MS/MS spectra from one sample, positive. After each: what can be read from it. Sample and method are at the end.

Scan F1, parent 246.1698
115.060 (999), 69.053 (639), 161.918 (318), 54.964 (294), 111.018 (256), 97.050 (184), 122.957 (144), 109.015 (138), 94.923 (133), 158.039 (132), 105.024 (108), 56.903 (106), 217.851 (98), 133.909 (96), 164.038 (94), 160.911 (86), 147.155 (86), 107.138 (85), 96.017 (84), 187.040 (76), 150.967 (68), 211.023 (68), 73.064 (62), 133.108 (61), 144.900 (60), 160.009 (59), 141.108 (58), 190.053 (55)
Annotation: Ion formula probably C12H24NO4+. Some main peaks are unassigned, so the spectrum may be mixed. RT = 2670 s

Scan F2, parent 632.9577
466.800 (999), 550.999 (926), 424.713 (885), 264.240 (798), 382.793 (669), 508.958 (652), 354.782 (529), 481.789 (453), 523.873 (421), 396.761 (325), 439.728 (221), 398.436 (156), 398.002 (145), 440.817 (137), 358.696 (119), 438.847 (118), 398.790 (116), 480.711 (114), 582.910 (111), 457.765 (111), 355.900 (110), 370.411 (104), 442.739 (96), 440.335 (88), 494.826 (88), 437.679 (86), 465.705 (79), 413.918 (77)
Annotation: Reads as inorganic or metal-containing ion. Estimated probability 0.65. RT = 2670 s

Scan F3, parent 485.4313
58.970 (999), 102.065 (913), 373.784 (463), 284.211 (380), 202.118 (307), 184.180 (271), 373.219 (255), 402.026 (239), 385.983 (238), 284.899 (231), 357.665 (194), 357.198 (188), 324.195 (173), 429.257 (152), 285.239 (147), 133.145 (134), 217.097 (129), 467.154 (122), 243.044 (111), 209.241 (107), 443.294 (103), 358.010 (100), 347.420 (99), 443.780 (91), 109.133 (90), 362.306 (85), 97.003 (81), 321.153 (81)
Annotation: Ion formula probably C28H57N2O4+. Another ion of the same compound would help confirm this. Some main peaks are unassigned, so the spectrum may be mixed. RT = 2671 s

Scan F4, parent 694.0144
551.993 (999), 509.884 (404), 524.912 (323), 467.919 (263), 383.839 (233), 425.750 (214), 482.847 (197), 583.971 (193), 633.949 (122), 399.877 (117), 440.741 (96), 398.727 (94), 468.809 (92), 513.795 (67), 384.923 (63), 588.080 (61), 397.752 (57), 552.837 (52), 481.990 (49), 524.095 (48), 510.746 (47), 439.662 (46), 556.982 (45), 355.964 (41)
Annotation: Reads as inorganic or metal-containing ion. Estimated probability 0.65. RT = 2669 s

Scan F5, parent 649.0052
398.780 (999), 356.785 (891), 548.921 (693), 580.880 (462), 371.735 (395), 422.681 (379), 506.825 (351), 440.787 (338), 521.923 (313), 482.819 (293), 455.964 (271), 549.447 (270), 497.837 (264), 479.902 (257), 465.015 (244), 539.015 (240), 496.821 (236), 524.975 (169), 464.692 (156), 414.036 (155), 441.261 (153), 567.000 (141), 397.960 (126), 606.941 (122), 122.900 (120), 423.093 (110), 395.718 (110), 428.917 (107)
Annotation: Reads as inorganic or metal-containing ion. Estimated probability 0.65. RT = 2670 s

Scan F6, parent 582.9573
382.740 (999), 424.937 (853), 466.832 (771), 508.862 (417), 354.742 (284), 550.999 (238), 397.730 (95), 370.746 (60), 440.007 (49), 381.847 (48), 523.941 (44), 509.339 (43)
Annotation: Reads as inorganic or metal-containing ion. Estimated probability 0.65. RT = 2671 s

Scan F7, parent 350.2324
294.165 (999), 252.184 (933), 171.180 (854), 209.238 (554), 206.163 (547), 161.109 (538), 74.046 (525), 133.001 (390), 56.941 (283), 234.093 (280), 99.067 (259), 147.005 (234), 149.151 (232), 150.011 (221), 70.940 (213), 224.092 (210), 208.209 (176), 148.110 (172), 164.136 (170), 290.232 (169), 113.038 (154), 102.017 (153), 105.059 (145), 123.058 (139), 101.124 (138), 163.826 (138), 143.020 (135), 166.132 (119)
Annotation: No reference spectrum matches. Formula: undetermined. RT = 2671 s

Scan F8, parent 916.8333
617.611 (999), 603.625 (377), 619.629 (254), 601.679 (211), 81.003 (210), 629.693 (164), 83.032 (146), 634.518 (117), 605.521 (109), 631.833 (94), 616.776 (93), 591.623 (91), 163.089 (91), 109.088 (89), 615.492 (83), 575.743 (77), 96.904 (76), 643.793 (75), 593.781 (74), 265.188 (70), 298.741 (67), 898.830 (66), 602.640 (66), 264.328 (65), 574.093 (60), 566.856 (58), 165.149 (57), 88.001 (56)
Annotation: Ion formula probably C58H110NO6+. RT = 2670 s

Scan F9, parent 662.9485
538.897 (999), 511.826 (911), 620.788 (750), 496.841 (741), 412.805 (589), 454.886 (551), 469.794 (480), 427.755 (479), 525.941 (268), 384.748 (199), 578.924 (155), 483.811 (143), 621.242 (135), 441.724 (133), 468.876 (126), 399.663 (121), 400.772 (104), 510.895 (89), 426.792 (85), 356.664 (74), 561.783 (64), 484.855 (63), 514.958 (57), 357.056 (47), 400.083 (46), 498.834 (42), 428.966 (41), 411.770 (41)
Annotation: Reads as inorganic or metal-containing ion. Estimated probability 0.65. RT = 2670 s

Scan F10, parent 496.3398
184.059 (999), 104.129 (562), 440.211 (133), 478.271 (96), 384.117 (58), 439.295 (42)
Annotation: The ion is C24H51NO7P+. Class: Glycerophospholipids. This scan alone may not settle the call. Estimated probability 0.97. RT = 2670 s.
Peak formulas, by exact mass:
184.059 C8H10NO4+

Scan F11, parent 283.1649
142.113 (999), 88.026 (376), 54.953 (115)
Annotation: Ion formula probably C14H23N2O4+. This scan alone may not settle the call. Some main peaks are unassigned, so the spectrum may be mixed. RT = 2669 s

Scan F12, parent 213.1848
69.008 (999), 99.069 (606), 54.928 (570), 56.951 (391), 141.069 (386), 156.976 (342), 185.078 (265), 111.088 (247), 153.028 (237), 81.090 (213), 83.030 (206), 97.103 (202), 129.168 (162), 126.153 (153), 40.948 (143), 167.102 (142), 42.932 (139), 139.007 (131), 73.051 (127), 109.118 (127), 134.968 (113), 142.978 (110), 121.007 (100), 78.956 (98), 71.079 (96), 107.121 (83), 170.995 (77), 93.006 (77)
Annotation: Ion formula probably C13H25O2+. Some main peaks are unassigned, so the spectrum may be mixed. RT = 2671 s

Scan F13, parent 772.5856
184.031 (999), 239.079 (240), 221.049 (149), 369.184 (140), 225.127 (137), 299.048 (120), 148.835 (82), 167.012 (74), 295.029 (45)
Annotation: Ion formula probably C43H83NO8P+. Class: Glycerophospholipids. Estimated probability 0.68. RT = 2669 s.
Peak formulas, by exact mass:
239.079 C11H13NO5+•
225.127 C16H17O+

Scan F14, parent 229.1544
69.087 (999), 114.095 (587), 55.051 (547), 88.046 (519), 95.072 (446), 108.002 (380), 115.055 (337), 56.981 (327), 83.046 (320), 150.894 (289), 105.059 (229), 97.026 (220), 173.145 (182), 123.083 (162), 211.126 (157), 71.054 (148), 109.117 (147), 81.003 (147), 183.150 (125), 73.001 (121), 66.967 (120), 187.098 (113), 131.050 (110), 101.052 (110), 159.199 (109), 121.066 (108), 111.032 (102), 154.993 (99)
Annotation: Ion formula probably C11H21N2O3+. This scan alone may not settle the call. RT = 2669 s

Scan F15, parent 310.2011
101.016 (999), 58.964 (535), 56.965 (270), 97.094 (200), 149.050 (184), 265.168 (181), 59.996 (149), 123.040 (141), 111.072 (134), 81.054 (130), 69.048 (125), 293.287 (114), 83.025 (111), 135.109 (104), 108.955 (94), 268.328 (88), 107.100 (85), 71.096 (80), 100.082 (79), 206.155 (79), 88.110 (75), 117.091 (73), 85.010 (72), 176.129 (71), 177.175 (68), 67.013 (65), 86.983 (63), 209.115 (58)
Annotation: Ion formula probably C17H28NO4+. Some main peaks are unassigned, so the spectrum may be mixed. RT = 2671 s

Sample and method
Organism or sample type: Homo sapiens
MS platform: Orbitrap Eclipse
Method: MS/MS in quadrupole linear ion trap
Material: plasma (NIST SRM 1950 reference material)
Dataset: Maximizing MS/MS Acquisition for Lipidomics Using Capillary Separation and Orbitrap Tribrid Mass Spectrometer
Tags: lipidomics, nanoLC, tribrid instrument
Accession: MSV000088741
